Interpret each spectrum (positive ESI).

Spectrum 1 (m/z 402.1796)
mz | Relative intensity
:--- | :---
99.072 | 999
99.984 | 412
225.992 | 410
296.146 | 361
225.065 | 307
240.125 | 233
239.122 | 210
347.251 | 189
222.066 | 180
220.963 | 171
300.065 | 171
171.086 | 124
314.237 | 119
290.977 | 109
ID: Losses from the precursor: C6H10O5 to 240.125. No formula scored well. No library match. RT 1368 s.

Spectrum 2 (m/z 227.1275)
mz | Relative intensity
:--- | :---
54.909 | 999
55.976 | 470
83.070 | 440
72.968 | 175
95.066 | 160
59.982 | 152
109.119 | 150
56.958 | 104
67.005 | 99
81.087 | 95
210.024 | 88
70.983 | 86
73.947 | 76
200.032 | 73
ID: Ion formula C12H19O4+; adduct and structure open. A better scan would help confirm this. Some main peaks are unassigned, so the spectrum may be mixed. RT 1368 s.

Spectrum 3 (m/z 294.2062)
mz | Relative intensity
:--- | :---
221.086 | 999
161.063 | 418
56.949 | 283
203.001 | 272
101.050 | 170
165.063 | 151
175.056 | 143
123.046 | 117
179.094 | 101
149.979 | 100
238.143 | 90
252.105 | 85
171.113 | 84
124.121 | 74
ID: Tentative composition C17H28NO3+. Some main peaks are unassigned, so the spectrum may be mixed. RT 1368 s.

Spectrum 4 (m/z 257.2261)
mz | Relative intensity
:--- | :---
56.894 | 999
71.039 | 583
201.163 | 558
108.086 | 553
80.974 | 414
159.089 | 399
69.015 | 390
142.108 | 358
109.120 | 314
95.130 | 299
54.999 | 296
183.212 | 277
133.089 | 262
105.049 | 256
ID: Losses from the precursor: C4H8 to 201.163. No formula scored well. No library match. RT 1369 s.

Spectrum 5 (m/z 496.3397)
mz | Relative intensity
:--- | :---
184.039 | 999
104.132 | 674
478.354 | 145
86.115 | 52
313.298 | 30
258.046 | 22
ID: Tentative composition C24H51NO7P+. RT 1369 s.

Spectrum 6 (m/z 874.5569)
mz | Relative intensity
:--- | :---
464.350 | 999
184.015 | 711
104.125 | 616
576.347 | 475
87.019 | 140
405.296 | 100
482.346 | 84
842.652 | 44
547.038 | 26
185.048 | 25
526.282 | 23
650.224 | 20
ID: Tentative composition C47H82NNaO10P+. This ion alone may not settle the call. (p = 0.55). RT 1369 s.
Annotated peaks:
405.296: C23H42NaO4+
482.346: C27H48NO6+

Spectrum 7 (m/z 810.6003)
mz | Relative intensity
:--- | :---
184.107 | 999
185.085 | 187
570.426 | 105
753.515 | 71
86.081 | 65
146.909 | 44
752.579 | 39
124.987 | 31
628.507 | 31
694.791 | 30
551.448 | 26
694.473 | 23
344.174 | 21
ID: Tentative composition C46H85NO8P+. Some main peaks are unassigned, so the spectrum may be mixed. RT 1370 s.

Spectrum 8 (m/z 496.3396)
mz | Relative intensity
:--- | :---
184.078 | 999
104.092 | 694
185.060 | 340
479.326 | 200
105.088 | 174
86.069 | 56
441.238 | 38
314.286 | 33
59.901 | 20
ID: Tentative composition C24H51NO7P+. Some main peaks are unassigned, so the spectrum may be mixed. RT 1370 s.

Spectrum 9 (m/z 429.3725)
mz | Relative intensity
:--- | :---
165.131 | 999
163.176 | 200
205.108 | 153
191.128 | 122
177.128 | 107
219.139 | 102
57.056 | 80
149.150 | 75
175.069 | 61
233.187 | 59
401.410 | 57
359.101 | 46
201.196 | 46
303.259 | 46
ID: Ion formula C29H49O2+; adduct and structure open. A better scan would help confirm this. Some main peaks are unassigned, so the spectrum may be mixed. RT 1371 s.

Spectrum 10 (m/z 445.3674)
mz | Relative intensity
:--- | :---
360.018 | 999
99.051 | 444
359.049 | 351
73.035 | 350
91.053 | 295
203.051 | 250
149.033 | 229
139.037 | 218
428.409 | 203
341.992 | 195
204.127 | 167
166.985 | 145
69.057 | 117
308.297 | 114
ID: Reads as siloxane background ion. A better scan would help confirm this. (p = 0.93). RT 1371 s.

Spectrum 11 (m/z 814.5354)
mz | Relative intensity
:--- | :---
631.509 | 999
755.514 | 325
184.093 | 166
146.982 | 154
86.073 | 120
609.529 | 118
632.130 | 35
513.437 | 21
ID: Ion C45H78NNaO8P+, likely [M+Na]+ of C45H78NO8P; structure open. Class: Glycerophospholipids. A better scan would help confirm this. (p = 0.89). RT 1371 s.
Annotated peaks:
146.982: C2H5NaO4P+
184.093: C7H15NNaO3+
631.509: C43H67O3+

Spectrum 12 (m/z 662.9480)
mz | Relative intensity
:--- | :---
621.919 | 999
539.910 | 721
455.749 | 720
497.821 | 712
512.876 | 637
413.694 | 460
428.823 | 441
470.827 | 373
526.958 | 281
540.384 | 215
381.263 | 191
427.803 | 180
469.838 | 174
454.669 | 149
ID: Reads as inorganic or metal-containing ion. (p = 0.65). RT 1371 s.

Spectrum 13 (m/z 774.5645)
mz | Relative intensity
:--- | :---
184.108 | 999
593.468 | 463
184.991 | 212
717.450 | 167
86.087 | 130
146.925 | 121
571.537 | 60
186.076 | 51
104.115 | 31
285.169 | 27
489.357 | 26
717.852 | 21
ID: Tentative composition C42H81NO9P+. (p = 0.61). RT 1372 s.
Annotated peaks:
186.076: C8H12NO4+
593.468: C36H66O4P+

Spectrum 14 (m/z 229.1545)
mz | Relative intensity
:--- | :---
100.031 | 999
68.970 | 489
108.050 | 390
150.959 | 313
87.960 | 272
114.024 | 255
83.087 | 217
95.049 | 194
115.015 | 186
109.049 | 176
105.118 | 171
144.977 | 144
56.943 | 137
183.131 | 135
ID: Tentative composition C11H21N2O3+. A better scan would help confirm this. RT 1372 s.

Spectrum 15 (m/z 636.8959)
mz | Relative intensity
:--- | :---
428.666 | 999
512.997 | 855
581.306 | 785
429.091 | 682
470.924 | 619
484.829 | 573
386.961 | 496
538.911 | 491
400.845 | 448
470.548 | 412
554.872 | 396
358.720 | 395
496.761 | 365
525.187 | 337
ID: Reads as inorganic or metal-containing ion. (p = 0.65). RT 1372 s.

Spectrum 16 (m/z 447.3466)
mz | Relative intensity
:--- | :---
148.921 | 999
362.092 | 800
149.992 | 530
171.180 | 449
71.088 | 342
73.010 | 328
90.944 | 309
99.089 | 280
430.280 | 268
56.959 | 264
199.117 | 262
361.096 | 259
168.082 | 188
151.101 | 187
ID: Tentative composition C28H47O4+. Some main peaks are unassigned, so the spectrum may be mixed. RT 1372 s.

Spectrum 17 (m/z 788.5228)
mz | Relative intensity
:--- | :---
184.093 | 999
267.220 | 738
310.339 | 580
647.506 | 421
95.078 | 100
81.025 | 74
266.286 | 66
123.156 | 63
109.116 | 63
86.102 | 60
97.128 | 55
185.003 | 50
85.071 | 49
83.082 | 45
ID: Tentative composition C45H75NO8P+. RT 1372 s.

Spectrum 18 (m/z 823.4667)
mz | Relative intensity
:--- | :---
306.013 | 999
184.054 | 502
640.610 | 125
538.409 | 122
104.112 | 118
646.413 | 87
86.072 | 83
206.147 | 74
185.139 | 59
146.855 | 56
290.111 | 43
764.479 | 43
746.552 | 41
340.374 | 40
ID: Tentative composition C44H74KNaO8P+. This ion alone may not settle the call. RT 1372 s.

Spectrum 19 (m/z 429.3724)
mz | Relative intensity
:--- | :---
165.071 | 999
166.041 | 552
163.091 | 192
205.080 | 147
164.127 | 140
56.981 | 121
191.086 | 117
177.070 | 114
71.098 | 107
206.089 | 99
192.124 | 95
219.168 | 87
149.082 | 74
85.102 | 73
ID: Tentative composition C29H49O2+. A better scan would help confirm this. RT 1372 s.

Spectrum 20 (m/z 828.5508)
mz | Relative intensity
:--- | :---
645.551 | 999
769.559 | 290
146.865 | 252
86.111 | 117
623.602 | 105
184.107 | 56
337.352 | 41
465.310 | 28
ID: Ion C46H80NNaO8P+, likely [M+Na]+ of C46H80NO8P; structure open. A better scan would help confirm this. (p = 0.92). RT 1373 s.

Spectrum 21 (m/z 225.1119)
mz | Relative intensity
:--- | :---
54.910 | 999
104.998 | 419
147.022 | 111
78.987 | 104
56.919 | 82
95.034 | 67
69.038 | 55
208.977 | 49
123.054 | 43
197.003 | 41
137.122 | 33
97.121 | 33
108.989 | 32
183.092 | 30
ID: Ion formula C12H17O4+; adduct and structure open. A better scan would help confirm this. RT 1373 s.

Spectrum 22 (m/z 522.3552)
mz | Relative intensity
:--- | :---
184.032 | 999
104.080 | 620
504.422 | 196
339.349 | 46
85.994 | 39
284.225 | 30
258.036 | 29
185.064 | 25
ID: Ion formula C26H53NO7P+; adduct and structure open. A better scan would help confirm this. RT 1373 s.

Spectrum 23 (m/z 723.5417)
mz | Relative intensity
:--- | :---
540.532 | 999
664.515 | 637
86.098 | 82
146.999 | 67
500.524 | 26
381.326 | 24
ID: Tentative composition C39H77N2NaO6P+. A better scan would help confirm this. (p = 0.68). RT 1374 s.
Annotated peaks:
540.532: C34H70NO3+

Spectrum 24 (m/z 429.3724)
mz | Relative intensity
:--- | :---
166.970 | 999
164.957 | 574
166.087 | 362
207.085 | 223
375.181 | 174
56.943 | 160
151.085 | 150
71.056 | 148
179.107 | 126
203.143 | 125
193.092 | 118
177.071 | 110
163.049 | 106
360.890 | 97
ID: Ion formula C29H49O2+; adduct and structure open. A better scan would help confirm this. Some main peaks are unassigned, so the spectrum may be mixed. RT 1374 s.

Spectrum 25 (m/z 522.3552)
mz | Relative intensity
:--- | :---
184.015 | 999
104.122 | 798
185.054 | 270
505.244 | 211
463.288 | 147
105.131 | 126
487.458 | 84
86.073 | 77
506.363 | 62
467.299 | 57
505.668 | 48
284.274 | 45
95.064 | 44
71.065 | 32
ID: Tentative composition C26H53NO7P+. Some main peaks are unassigned, so the spectrum may be mixed. RT 1374 s.

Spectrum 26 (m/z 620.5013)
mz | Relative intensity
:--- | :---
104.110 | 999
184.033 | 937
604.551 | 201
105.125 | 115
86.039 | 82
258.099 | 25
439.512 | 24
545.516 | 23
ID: Tentative composition C34H71NO6P+. Some main peaks are unassigned, so the spectrum may be mixed. RT 1374 s.

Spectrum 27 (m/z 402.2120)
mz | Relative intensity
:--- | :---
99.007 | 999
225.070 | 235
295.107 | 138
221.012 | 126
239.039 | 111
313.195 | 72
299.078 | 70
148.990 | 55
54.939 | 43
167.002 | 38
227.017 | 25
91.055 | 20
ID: Tentative composition C19H32NO8+. A better scan would help confirm this. (p = 0.77). RT 1375 s.
Annotated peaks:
99.007: C4H3O3+

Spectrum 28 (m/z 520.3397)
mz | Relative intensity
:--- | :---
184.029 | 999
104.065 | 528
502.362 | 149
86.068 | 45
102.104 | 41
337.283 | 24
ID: Tentative composition C26H51NO7P+. A better scan would help confirm this. RT 1375 s.

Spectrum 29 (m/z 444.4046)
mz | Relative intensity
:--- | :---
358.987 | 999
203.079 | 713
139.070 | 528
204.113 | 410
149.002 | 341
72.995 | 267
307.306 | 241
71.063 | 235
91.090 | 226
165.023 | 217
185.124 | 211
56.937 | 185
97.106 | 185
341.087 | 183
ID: Tentative composition C26H54NO4+. Some main peaks are unassigned, so the spectrum may be mixed. RT 1375 s.

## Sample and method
Source: Homo sapiens
Instrument: Orbitrap Eclipse
Preparation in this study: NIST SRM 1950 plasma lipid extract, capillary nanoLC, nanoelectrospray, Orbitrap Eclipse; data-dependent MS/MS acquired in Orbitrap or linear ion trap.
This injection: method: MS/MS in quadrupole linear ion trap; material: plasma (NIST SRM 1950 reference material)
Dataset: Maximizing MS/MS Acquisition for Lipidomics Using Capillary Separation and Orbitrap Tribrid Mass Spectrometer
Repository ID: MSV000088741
